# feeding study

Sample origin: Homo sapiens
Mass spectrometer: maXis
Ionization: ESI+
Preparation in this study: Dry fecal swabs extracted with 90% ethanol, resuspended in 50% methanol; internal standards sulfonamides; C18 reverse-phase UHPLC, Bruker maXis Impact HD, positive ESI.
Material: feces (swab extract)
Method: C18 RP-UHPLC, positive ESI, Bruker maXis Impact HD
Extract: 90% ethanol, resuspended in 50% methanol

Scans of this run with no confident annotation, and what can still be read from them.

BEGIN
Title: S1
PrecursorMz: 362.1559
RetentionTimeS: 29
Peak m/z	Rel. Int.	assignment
201.1234	1000	C9H17N2O3+
217.0826	514	C8H13N2O5+
181.0612	506	C8H9N2O3+
199.0711	490	C8H11N2O4+
84.0454	428	C4H6NO+
120.0815	422	C8H10N+
102.0551	410	C4H8NO2+
86.0966	397	C5H12N+
156.1022	316	C8H14NO2+
141.1028	283	C7H13N2O+
END
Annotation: Tentatively Glu-Asp-Val, CC(C)C(NC(=O)C(CC(=O)O)NC(=O)C(N)CCC(=O)O)C(=O)O or a related isomer (C14H23N3O8, [M+H]+). Estimated probability 0.51.

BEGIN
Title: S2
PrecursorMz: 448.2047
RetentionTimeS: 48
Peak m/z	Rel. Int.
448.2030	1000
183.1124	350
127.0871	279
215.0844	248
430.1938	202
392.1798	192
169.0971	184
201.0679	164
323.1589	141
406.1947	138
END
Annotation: Mass differences fit H2O to 430.1938, C2H2O to 406.1947.

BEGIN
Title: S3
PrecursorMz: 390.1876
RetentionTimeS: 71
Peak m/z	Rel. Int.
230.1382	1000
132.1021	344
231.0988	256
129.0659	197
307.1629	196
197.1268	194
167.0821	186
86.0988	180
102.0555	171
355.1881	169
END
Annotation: Fragments with one fitting formula: 102.0555 C4H8NO2+. Formula candidates: C16H28N3O8+ (82% of fragment height).

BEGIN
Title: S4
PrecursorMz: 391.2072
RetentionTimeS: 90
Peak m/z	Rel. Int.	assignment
230.1396	1000	C11H20NO4+
307.1663	301	C16H23N2O4+ loss of CH8O4
355.1874	253	C17H27N2O6+ loss of 2 H2O
212.1282	154	C11H18NO3+
194.1178	126	C11H16NO2+
229.1526	123
164.1085	118	C10H14NO+
107.0495	115	C7H7O+
116.0689	106
231.1389	75	C15H19O2+
END
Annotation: C17H31N2O8+; most likely C17H30N2O8 as [M+H]+. No structure assigned. Class: Carboxylic acids and derivatives. Estimated probability 0.90.
Chance of each structure for C17H30N2O8 [M+H]+: CC(C)CC(NCC(=O)C(O)C(O)C(O)CO)C(=O)N1CCCC1C(=O)O (in silico), p=17%; CCC(C)C(NCC(=O)C(O)C(O)C(O)CO)C(=O)N1CCCC1C(=O)O (in silico), p=3%; not listed, p=80%

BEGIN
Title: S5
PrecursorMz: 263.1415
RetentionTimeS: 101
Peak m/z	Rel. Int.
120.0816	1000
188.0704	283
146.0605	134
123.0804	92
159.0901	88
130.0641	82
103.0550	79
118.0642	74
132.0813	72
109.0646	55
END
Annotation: Fragments with one fitting formula: 132.0813 C9H10N+, 120.0816 C8H10N+, 103.0550 C8H7+. Formula candidates: C14H19N2O3+ (79% of fragment height).

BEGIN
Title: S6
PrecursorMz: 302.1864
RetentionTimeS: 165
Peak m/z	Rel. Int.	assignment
186.0909	1000	C12H12NO+
100.0756	376	C5H10NO+
158.0599	213	C10H8NO+
168.0791	150
97.0674	131
158.0985	101
107.0866	100	C8H11+
187.0958	100
172.0461	77
155.1203	76
END
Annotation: Best ion formula, uncertain: C17H24N3O2+. Estimated probability 0.54.

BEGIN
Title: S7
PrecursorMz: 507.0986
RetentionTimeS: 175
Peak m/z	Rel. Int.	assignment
267.0136	1000	C11H7O8+
285.0223	378	C11H9O9+
171.0299	345	C7H7O5+
213.0373	321
268.0139	151
215.1391	139
257.0303	136	C10H9O8+
161.0447	121	C6H9O5+
279.1306	115
203.0550	112	C8H11O6+
END
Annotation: C19H23O16+; most likely C19H22O16 as [M+H]+. No structure assigned. Estimated probability 0.79.

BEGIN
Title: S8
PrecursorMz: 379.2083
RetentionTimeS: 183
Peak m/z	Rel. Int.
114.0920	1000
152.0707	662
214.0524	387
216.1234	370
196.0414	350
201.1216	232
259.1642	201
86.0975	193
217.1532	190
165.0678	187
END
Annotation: Mass differences fit C6H10O5 to 217.1532. Fragments with one fitting formula: 86.0975 C5H12N+.

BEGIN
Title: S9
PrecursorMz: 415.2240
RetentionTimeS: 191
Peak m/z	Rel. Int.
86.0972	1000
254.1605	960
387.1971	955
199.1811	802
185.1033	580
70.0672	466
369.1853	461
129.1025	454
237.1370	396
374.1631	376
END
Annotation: Mass differences fit C2H6O to 369.1853. Fragments with one fitting formula: 86.0972 C5H12N+.

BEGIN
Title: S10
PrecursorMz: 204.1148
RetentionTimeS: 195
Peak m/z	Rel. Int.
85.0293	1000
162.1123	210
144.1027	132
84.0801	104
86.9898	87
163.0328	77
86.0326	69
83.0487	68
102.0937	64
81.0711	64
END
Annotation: Fragments with one fitting formula: 84.0801 C5H10N+, 81.0711 C6H9+.

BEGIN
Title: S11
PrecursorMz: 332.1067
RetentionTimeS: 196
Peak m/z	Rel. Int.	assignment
136.0759	1000	C8H10NO+
151.0991	565
180.0479	449	C9H10NOS+
198.0583	353	C9H12NO2S+
150.0918	210	C9H12NO+
168.1022	114	C9H14NO2+
181.0537	99
137.0783	84
121.0880	80
135.0558	74	C7H7N2O+
END
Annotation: Tentatively COc1c(C)cnc(CS(=O)c2nc3ccc(O)cc3[nH]2)c1C (C16H17N3O3S, [M+H]+). Class: Benzimidazoles. Estimated probability 0.60.
Chance of each structure for C16H17N3O3S [M+H]+: COc1c(C)cnc(CS(=O)c2nc3ccc(O)cc3[nH]2)c1C, p=60%; COc1c(C)cnc(CS(=O)c2nc3c([nH]2)C=CCC3=O)c1C, p=6%; not listed, p=34%

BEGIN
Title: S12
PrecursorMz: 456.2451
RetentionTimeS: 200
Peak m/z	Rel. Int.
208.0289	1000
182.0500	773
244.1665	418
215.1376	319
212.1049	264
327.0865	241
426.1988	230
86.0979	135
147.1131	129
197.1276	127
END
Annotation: Fragments with one fitting formula: 86.0979 C5H12N+.

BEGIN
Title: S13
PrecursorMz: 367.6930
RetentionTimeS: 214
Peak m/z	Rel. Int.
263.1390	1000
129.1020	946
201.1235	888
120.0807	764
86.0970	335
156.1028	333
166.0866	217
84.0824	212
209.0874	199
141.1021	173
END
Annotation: Fragments with one fitting formula: 86.0970 C5H12N+, 84.0824 C5H10N+.

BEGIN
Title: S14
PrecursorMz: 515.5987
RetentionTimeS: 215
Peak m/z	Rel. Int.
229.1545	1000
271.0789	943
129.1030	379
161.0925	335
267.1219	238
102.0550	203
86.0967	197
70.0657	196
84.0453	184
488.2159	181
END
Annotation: Fragments with one fitting formula: 102.0550 C4H8NO2+, 86.0967 C5H12N+, 84.0453 C4H6NO+, 70.0657 C4H8N+.

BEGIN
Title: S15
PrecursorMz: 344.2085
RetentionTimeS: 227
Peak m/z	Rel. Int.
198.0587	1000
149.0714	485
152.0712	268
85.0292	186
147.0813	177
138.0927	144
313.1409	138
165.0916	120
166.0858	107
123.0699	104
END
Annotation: Best ion formula, uncertain: C17H30NO6+. A better scan would help confirm this. Some main peaks are unassigned, so the spectrum may be mixed.

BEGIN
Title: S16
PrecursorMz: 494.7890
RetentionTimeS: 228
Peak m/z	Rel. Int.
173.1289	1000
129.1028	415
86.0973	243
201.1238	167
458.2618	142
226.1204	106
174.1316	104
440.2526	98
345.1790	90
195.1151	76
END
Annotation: Fragments with one fitting formula: 86.0973 C5H12N+.

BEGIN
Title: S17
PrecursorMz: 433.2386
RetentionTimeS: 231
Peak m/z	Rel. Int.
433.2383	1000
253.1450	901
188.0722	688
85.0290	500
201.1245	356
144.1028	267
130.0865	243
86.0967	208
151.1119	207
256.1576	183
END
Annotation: Fragments with one fitting formula: 86.0967 C5H12N+, 85.0290 C4H5O2+.

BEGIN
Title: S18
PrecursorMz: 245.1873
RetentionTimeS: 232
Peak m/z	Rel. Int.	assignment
86.0970	1000	C5H12N+
170.0609	338
85.0304	140
123.0793	117
69.0718	98
149.0963	76	C10H13O+ loss of C2H12N2O2
139.0106	68
121.1023	66	C9H13+
81.0707	63	C6H9+
132.1012	61	C6H14NO2+
END
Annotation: Tentatively H-Leu-Ile-OH, CCC(C)C(NC(=O)C(N)CC(C)C)C(=O)O or a related isomer (C12H24N2O3, [M+H]+). Class: Carboxylic acids and derivatives. Estimated probability 0.51.

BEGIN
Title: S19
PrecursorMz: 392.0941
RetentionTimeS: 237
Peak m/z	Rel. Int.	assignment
149.0717	1000	C8H9N2O+
150.0554	746	C8H8NO2+
198.0771	687	C9H12NO4+
328.1304	521	C17H18N3O4+ loss of O2S
195.0238	512
180.0662	422	C9H10NO3+
266.1276	317	C16H16N3O+
148.0627	248
392.0894	190	C17H18N3O6S+ precursor
193.1001	178
END
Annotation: C17H18N3O6S+; most likely C17H17N3O6S as [M+H]+. No structure assigned. Class: Benzimidazoles. Estimated probability 0.87.
Chance of each structure for C17H17N3O6S [M+H]+: COc1ccc2nc(S(=O)(=O)Cc3ncc(C(=O)O)c(OC)c3C)[nH]c2c1 (in silico), p=17%; not listed, p=83%

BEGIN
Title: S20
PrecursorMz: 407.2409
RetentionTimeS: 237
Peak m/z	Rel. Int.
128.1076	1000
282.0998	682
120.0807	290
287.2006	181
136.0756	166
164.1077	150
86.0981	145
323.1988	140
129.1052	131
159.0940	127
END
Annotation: Fragments with one fitting formula: 86.0981 C5H12N+.

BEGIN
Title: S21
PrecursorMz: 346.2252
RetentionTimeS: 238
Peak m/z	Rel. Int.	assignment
85.0299	1000	C4H5O2+
139.1131	609	C9H15O+
346.2238	424	C17H32NO6+ precursor
185.1187	392	C10H17O3+
203.1292	369	C10H19O4+
121.1025	302	C9H13+
144.1034	240	C7H14NO2+
241.1440	173	C13H21O4+
269.1399	157	C14H21O5+ loss of C3H11NO
287.1522	126	C14H23O6+ loss of C3H9N
END
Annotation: Probably CAR 10:1;O2, C17H31NO6, as [M+H]+. Estimated probability 0.77.

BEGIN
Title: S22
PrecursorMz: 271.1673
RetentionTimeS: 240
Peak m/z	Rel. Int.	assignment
130.0515	1000	C5H8NO3+
84.0458	574	C4H6NO+
147.0779	177	C5H11N2O3+
125.0972	167	C8H13O+
233.0748	138
131.0559	120
223.0904	120
147.1170	119	C11H15+
211.0974	116	C11H15O4+ loss of C2H8N2
85.0296	106	C4H5O2+
END
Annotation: C13H23N2O4+; most likely C13H22N2O4 as [M+H]+. No structure assigned. Class: Carboxylic acids and derivatives. Estimated probability 0.87.

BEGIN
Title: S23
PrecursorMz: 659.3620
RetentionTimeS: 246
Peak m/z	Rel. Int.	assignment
229.1568	1000	C11H21N2O3+
228.1003	368
226.1572	281
246.1108	239
157.0626	233	C6H9N2O3+
175.0734	229	C7H7N6+
159.0783	167	C6H11N2O3+
315.1348	162
147.0775	146	C5H11N2O3+
333.1403	146
END
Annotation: Best ion formula, uncertain: C29H51N6O11+. This spectrum alone may not be enough to confirm it. Estimated probability 0.64.

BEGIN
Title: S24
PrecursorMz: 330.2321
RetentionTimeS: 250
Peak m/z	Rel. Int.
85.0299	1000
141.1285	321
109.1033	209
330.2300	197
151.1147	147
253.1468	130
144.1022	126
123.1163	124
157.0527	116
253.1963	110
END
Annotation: Fragments with one fitting formula: 85.0299 C4H5O2+.

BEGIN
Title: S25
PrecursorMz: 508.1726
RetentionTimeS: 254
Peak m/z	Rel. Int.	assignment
165.0930	1000
245.0510	792	C7H17O5S2+
126.0236	227	C2H8NO3S+
264.1298	193
149.0975	129	C10H13O+
276.1294	123	C12H22NO4S+
166.0965	112
285.0821	106
285.1888	62	C16H29O2S+
246.0537	61
END
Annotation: C21H34NO9S2+; most likely C21H33NO9S2 as [M+H]+. No structure assigned. Estimated probability 0.90.
Chance of each structure for C21H33NO9S2 [M+H]+: Cc1c(C)c2c(c(C)c1OS(=O)(=O)O)CCC(C)(CCCC(C)C(=O)NCCS(=O)(=O)O)O2 (in silico), p=17%; CC(=CCc1c(C)c(OS(=O)(=O)O)c(C)c(C)c1O)CCCC(C)C(=O)NCCS(=O)(=O)O (in silico), p=3%; not listed, p=80%

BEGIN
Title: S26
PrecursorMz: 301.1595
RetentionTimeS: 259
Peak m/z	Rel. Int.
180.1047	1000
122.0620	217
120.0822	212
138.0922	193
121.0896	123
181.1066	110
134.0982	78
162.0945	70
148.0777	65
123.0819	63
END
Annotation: Unknown.

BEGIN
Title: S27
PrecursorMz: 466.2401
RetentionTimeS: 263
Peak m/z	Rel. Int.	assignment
344.1781	1000
345.1822	211
285.1647	206	C22H21+
343.1699	146	C24H23O2+
466.2396	60	C31H32NO3+ precursor
286.1672	40
271.1483	40
346.1829	23
END
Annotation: Best ion formula, uncertain: C31H32NO3+. May be an in-source fragment. Estimated probability 0.73.

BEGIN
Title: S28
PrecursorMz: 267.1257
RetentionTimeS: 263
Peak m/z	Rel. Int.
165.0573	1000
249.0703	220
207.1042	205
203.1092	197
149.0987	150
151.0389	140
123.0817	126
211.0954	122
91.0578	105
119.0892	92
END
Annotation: Best ion formula, uncertain: C14H19O5+. A better scan would help confirm this. Some main peaks are unassigned, so the spectrum may be mixed.

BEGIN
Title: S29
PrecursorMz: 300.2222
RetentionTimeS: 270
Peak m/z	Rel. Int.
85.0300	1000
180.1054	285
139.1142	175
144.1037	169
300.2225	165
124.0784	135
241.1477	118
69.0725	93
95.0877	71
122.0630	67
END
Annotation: Mass differences fit C3H9N to 241.1477. Fragments with one fitting formula: 85.0300 C4H5O2+.

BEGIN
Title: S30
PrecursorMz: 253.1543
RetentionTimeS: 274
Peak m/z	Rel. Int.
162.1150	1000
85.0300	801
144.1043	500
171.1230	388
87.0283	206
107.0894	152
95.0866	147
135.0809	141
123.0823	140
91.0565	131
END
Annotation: Fragments with one fitting formula: 95.0866 C7H11+, 85.0300 C4H5O2+.

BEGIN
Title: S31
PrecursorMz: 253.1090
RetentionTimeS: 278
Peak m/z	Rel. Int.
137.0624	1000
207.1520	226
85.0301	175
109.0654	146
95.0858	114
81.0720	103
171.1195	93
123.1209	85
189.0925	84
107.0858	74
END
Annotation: Fragments with one fitting formula: 107.0858 C8H11+, 95.0858 C7H11+, 85.0301 C4H5O2+.

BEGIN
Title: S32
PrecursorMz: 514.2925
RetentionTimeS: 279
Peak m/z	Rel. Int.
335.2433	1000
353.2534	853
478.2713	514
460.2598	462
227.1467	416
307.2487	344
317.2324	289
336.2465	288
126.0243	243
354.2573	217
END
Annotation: Mass differences fit 2 H2O to 478.2713, 3 H2O to 460.2598.

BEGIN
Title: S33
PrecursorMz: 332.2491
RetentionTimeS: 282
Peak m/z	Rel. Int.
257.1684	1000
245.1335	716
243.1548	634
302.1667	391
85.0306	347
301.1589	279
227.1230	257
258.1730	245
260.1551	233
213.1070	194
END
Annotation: No annotation.

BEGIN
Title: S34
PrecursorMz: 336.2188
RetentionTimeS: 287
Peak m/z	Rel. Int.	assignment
85.0291	1000	C4H5O2+
147.1180	551	C11H15+
336.2216	281	C19H30NO4+ precursor
277.1449	252	C16H21O4+ loss of C3H9N
157.0507	223	C7H9O4+
119.0874	190
133.0655	173	C9H9O+
105.0711	171	C8H9+
91.0552	170	C7H7+
175.1129	131	C12H15O+
END
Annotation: Ion formula C19H30NO4+; adduct and structure open. Class: Fatty Acyls. A better scan would help confirm this. Estimated probability 0.98.
